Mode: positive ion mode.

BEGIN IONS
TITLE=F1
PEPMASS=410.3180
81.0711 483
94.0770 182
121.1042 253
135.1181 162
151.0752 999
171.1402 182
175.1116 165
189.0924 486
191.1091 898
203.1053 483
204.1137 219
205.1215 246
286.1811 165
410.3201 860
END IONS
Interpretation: No confident formula. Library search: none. Elutes at 469 s.

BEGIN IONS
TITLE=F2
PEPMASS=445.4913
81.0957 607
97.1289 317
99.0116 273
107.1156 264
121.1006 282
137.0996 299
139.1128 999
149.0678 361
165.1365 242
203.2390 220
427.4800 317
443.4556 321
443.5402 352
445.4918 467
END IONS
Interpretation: Losses from the precursor: H2O to 427.4800. Fragments with one fitting formula: 121.1006 C9H13+. No confident formula. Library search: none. Elutes at 509 s.

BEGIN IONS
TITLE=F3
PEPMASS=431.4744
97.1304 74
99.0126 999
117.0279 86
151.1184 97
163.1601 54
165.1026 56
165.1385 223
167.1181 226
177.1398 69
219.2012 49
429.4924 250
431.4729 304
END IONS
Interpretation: Fragments with one fitting formula: 167.1181 C9H15N2O+, 165.1385 C10H17N2+. No confident formula. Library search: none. Elutes at 507 s.

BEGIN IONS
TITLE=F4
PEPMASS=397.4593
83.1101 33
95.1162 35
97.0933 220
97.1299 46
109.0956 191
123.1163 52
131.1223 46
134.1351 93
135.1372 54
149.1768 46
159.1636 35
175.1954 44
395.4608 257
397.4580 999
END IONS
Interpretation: Fragments with one fitting formula: 123.1163 C9H15+. No confident formula. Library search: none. Elutes at 507 s.

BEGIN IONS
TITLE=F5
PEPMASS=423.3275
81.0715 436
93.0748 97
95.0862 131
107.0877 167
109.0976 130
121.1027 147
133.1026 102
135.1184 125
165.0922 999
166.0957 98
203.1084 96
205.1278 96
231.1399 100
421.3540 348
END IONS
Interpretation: Ion formula probably C29H43O2+. A better scan would help confirm this. Elutes at 485 s.

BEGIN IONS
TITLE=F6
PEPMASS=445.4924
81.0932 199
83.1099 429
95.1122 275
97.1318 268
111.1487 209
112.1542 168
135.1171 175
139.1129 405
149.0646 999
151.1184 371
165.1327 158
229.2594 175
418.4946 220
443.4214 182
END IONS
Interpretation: Fragments with one fitting formula: 135.1171 C10H15+. No confident formula. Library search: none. Elutes at 501 s.

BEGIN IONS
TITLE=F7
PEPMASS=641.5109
106.0519 419 C6H6N2+•
117.0916 89 C6H13O2+
145.0621 279
163.0727 81
237.2215 321 C16H29O+
238.2285 66
266.2516 152
294.2444 999 C18H32NO2+
295.2486 182
312.2545 264 C18H34NO3+
330.2684 126 C21H34N2O+•
381.2774 236
399.2857 370 C21H39N2O5+
623.4982 148 C36H67N2O6+ (loss of H2O)
END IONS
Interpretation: Likely formula C36H68N2O7 ([M+H]+, ion C36H69N2O7+). Likely class: Carboxylic acids and derivatives. Elutes at 491 s.
Possible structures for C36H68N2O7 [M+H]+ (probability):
  0.14 Topostin D (D640), CCCCCCCCCCCCCC(CC(=O)NCC(=O)NC(CO)C(=O)O)OC(=O)CCCCCCCCCCCC(C)C
  0.14 CC(C)CCCCCCCCCCCC(=O)OC(CCCCCCCCCCC(C)C)CC(=O)NCC(=O)NC(CO)C(=O)O
  0.04 NAGlySer 15:0/16:0, CCCCCCCCCCCCCCC(=O)OC(CCCCCCCC)CCCCCCC(=O)NCC(=O)NC(CO)C(=O)O
  0.68 not listed

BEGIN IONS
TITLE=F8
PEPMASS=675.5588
115.0754 86 C6H11O2+
119.0872 85
121.1044 64
149.1345 89
159.1182 88
161.1311 151
247.1748 77
261.1909 85
275.2058 70
283.2691 185
299.2575 89 C18H35O3+
357.2793 999 C24H37O2+
358.2828 241
673.5192 111
END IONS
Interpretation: Likely formula C42H74O6 ([M+H]+, ion C42H75O6+). A better scan would help confirm this. Elutes at 472 s.
Possible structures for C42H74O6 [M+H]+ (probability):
  0.07 CCCCCCC(O)CCCCCCCCCCC(=O)OC1CCC2(C)C(CCC3C2CC(O)C2(C)C(C(C)CCC(=O)O)CCC32)C1 (in silico)
  0.05 CCCCCCC(O)CCCCCCCCCCC(=O)OC1CCC2(C)C(C1)CC(O)C1C2CCC2(C)C(C(C)CCC(=O)O)CCC12 (in silico)
  0.88 not listed

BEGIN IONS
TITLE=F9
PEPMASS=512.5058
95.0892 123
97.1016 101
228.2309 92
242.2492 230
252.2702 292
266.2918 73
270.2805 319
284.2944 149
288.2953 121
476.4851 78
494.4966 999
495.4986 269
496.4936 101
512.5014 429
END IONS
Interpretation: Ion formula C32H66NO3+; adduct and structure open. A better scan would help confirm this. Elutes at 516 s.

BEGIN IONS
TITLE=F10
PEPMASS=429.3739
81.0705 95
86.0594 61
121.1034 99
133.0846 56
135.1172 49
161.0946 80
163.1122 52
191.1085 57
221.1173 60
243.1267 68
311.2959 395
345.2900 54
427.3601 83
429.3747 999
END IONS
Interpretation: Ion formula probably C29H49O2+. Elutes at 468 s.

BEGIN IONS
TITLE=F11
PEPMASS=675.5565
135.1182 60
149.1341 42
161.1354 46
215.1794 46 C16H23+
265.2496 54
283.2641 208 C18H35O2+
284.2661 43
311.2742 42 C23H35+
339.2695 110 C24H35O+
357.2803 999 C24H37O2+
358.2833 268
END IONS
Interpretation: Likely formula C42H74O6 ([M+H]+, ion C42H75O6+). Elutes at 479 s.
Possible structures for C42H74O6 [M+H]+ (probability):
  0.08 CCCCCCC(O)CCCCCCCCCCC(=O)OC1CCC2(C)C(CCC3C2CC(O)C2(C)C(C(C)CCC(=O)O)CCC32)C1 (in silico)
  0.06 CCCCCCC(O)CCCCCCCCCCC(=O)OC1CCC2(C)C(C1)CC(O)C1C2CCC2(C)C(C(C)CCC(=O)O)CCC12 (in silico)
  0.86 not listed

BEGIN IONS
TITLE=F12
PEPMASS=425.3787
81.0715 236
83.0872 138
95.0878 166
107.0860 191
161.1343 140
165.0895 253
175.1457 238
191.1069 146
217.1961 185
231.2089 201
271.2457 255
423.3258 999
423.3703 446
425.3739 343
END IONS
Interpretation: Ion formula probably C30H49O+. A better scan would help confirm this. Much of the strong signal is not assigned to this ion. Elutes at 489 s.

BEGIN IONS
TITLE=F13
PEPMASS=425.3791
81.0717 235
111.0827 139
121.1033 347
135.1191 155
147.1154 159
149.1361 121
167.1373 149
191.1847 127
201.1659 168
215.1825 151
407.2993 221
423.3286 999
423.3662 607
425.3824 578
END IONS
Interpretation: No confident formula. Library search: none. Elutes at 491 s.

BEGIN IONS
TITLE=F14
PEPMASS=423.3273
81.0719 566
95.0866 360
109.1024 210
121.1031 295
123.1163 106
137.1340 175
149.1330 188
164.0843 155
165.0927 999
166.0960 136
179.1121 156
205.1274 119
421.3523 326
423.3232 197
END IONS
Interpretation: Ion formula C29H43O2+; adduct and structure open. A better scan would help confirm this. Elutes at 485 s.

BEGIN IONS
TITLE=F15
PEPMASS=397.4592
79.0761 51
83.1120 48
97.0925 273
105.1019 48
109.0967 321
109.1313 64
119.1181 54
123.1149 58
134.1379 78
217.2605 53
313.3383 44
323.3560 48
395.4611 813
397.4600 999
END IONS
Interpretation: Fragments with one fitting formula: 119.1181 C5H15N2O+, 105.1019 C4H13N2O+. No confident formula. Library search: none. Elutes at 508 s.

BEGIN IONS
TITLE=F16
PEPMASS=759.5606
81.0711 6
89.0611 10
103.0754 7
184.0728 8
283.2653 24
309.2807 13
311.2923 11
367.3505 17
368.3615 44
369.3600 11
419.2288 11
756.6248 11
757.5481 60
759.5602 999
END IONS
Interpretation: Ion formula probably C40H80NaO11+. Another ion of the same compound would help confirm this. Elutes at 481 s.

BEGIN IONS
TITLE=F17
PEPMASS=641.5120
106.0515 303 C6H6N2+•
116.0354 67
145.0622 131
163.0728 86
237.2230 374
266.2498 203
294.2444 999 C18H32NO2+
295.2458 204
312.2541 229 C18H34NO3+
330.2671 130 C21H34N2O+•
381.2751 232 C21H37N2O4+
399.2862 287 C21H39N2O5+
417.2992 66
623.5016 261 C36H67N2O6+ (loss of H2O)
END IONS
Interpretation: Likely formula C36H68N2O7 ([M+H]+, ion C36H69N2O7+). Likely class: Carboxylic acids and derivatives. Elutes at 490 s.
Possible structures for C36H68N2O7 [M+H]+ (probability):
  0.14 Topostin D (D640), CCCCCCCCCCCCCC(CC(=O)NCC(=O)NC(CO)C(=O)O)OC(=O)CCCCCCCCCCCC(C)C
  0.14 CC(C)CCCCCCCCCCCC(=O)OC(CCCCCCCCCCC(C)C)CC(=O)NCC(=O)NC(CO)C(=O)O
  0.04 NAGlySer 15:0/16:0, CCCCCCCCCCCCCCC(=O)OC(CCCCCCCC)CCCCCCC(=O)NCC(=O)NC(CO)C(=O)O
  0.68 not listed

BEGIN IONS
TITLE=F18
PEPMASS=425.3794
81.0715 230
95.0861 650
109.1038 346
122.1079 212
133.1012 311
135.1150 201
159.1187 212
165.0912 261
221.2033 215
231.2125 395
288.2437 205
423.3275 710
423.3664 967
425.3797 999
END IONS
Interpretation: Ion formula probably C30H49O+. A better scan would help confirm this. Much of the strong signal is not assigned to this ion. Elutes at 491 s.

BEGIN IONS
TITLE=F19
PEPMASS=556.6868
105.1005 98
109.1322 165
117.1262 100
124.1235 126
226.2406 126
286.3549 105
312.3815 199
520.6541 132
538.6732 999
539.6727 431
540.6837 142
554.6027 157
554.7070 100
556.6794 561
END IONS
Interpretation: No confident formula. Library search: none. Elutes at 506 s.

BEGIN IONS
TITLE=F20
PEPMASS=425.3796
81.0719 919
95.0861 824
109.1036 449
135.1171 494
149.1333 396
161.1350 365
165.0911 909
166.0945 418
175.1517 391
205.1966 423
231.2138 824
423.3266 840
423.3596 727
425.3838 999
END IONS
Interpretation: Fragments with one fitting formula: 149.1333 C11H17+, 135.1171 C10H15+, 95.0861 C7H11+. No confident formula. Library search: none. Elutes at 487 s.

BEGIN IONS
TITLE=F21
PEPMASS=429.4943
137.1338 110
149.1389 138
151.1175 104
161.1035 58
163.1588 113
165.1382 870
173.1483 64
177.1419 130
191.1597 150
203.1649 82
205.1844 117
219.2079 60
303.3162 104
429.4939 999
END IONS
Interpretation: Fragments with one fitting formula: 165.1382 C10H17N2+, 149.1389 C5H17N4O+. No confident formula. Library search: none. Elutes at 499 s.

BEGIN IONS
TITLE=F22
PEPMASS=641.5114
106.0513 561
109.1009 129 C8H13+
135.1189 125
145.0609 394 C5H9N2O3+
237.2231 637
238.2260 128
266.2493 336 C17H32NO+
294.2427 999 C18H32NO2+
295.2482 261
312.2499 234
330.2665 280 C21H34N2O+•
381.2752 491 C21H37N2O4+
399.2860 554 C21H39N2O5+
623.4965 199 C36H67N2O6+ (loss of H2O)
END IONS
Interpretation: Likely formula C36H68N2O7 ([M+H]+, ion C36H69N2O7+). Likely class: Carboxylic acids and derivatives. Elutes at 490 s.
Possible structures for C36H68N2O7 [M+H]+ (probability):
  0.14 Topostin D (D640), CCCCCCCCCCCCCC(CC(=O)NCC(=O)NC(CO)C(=O)O)OC(=O)CCCCCCCCCCCC(C)C
  0.14 CC(C)CCCCCCCCCCCC(=O)OC(CCCCCCCCCCC(C)C)CC(=O)NCC(=O)NC(CO)C(=O)O
  0.04 NAGlySer 15:0/16:0, CCCCCCCCCCCCCCC(=O)OC(CCCCCCCC)CCCCCCC(=O)NCC(=O)NC(CO)C(=O)O
  0.68 not listed

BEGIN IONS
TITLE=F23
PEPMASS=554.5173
81.0712 121
95.0887 79
171.1188 126
252.2693 182 C17H34N+
253.2723 133
264.2686 999 C18H34N+
265.2710 279
268.2629 571 C17H34NO+
269.2682 95
282.2805 328 C18H36NO+
286.2756 135 C17H36NO2+
518.4966 291
519.5024 126
536.5019 368 C34H66NO3+ (loss of H2O)
END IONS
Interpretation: Tentatively the lipid Cer 34:1;O3 (C34H67NO4, [M+H]+). Elutes at 520 s.

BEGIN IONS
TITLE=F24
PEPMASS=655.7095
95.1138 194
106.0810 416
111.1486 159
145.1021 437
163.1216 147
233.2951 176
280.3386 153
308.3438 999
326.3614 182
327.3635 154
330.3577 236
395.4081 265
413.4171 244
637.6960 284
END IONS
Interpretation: Losses from the precursor: H2O to 637.6960. Fragments with one fitting formula: 145.1021 C11H13+. No confident formula. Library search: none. Elutes at 500 s.

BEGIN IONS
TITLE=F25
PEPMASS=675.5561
135.1171 51 C10H15+
147.1190 57
283.2632 224 C18H35O2+
299.2584 41 C18H35O3+
339.2693 108 C24H35O+
357.2796 999 C24H37O2+
358.2821 232
END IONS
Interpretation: Likely formula C42H74O6 ([M+H]+, ion C42H75O6+). Elutes at 477 s.
Possible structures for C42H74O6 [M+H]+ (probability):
  0.08 CCCCCCC(O)CCCCCCCCCCC(=O)OC1CCC2(C)C(CCC3C2CC(O)C2(C)C(C(C)CCC(=O)O)CCC32)C1 (in silico)
  0.06 CCCCCCC(O)CCCCCCCCCCC(=O)OC1CCC2(C)C(C1)CC(O)C1C2CCC2(C)C(C(C)CCC(=O)O)CCC12 (in silico)
  0.86 not listed

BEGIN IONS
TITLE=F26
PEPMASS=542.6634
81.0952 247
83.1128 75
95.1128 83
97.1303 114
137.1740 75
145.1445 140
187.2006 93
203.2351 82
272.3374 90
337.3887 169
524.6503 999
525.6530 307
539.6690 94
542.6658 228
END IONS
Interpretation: Losses from the precursor: H2O to 524.6503. Fragments with one fitting formula: 145.1445 C6H17N4+. No confident formula. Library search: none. Elutes at 512 s.

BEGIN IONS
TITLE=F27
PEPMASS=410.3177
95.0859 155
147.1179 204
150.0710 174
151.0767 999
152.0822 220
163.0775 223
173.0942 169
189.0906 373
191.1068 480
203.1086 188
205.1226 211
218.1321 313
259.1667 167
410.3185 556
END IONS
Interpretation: Fragments with one fitting formula: 95.0859 C7H11+. No confident formula. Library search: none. Elutes at 468 s.

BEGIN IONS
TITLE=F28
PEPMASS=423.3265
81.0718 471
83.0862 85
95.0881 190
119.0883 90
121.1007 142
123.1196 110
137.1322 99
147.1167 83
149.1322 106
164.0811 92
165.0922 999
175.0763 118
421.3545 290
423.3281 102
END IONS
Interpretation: Ion formula probably C29H43O2+. Elutes at 483 s.

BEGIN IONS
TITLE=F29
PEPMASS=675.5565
247.1691 44 C16H23O2+
283.2629 114 C18H35O2+
357.2803 999 C24H37O2+
358.2837 181
673.5237 59
END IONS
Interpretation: Likely formula C42H74O6 ([M+H]+, ion C42H75O6+). Elutes at 473 s.
Possible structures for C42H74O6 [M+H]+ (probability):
  0.08 CCCCCCC(O)CCCCCCCCCCC(=O)OC1CCC2(C)C(CCC3C2CC(O)C2(C)C(C(C)CCC(=O)O)CCC32)C1 (in silico)
  0.06 CCCCCCC(O)CCCCCCCCCCC(=O)OC1CCC2(C)C(C1)CC(O)C1C2CCC2(C)C(C(C)CCC(=O)O)CCC12 (in silico)
  0.86 not listed

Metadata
Organism: Homo sapiens
Acquired on: maXis
Method: RP C18 LC-MS/MS positive, maXis qTOF
Extract: 90% ethanol
Material: feces (swab extract)
Study: AMG 500 antibiotics 09222016
Tags: Fecal, American Gut, antibiotic
Accession: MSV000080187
